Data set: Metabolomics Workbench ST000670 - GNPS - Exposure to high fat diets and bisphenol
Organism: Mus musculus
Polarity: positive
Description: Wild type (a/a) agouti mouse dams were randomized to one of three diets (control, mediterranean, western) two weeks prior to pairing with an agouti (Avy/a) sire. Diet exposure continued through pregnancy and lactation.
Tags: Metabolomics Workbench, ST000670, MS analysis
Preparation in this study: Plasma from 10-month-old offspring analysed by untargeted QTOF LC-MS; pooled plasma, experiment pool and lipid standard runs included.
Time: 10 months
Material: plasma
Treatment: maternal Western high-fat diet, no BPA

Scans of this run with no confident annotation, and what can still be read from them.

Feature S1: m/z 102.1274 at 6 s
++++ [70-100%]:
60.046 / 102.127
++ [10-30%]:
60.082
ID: Ion formula probably C6H16N+.

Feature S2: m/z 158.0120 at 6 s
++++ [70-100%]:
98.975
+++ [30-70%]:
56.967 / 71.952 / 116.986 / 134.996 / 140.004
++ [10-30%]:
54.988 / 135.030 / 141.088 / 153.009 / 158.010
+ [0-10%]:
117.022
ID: Reads as inorganic or metal-containing ion. (p = 0.80)

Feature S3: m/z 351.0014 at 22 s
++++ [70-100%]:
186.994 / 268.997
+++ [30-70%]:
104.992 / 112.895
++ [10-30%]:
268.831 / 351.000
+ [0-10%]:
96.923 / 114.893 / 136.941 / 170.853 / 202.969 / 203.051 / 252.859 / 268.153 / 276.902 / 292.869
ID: Likely salt cluster ion: C8H12O8Na5+. (p = 0.88)

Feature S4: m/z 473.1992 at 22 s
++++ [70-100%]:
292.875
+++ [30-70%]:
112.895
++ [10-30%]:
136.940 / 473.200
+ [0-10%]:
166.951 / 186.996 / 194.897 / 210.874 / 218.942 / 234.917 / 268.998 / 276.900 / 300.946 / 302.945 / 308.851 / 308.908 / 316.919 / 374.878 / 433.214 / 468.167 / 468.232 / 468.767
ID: Ion formula probably C26H33O6S+. May be an in-source fragment. Much of the strong signal is not assigned to this ion.

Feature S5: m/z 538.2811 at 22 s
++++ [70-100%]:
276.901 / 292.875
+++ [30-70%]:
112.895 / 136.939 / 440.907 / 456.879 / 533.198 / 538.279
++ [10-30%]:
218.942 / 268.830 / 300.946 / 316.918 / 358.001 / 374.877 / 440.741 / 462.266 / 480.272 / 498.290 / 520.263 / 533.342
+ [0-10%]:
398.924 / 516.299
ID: Ion formula probably C26H45NNaO7S+. Much of the strong signal is not assigned to this ion.

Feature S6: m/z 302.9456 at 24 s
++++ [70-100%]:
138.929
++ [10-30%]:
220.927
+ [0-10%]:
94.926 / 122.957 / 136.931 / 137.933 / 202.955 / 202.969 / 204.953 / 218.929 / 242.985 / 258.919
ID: Reads as inorganic or metal-containing ion. (p = 0.80)

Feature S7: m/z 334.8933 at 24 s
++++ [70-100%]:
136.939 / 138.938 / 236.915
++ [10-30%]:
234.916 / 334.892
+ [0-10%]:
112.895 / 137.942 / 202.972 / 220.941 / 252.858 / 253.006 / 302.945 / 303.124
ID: Reads as inorganic or metal-containing ion. (p = 0.80)

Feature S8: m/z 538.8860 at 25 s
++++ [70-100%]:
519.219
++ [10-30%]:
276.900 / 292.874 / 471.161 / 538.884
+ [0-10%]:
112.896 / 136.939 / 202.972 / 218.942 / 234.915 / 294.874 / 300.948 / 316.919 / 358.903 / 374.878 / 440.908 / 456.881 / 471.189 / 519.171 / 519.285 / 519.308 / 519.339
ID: Reads as inorganic or metal-containing ion. A better scan would help confirm this. (p = 0.71)
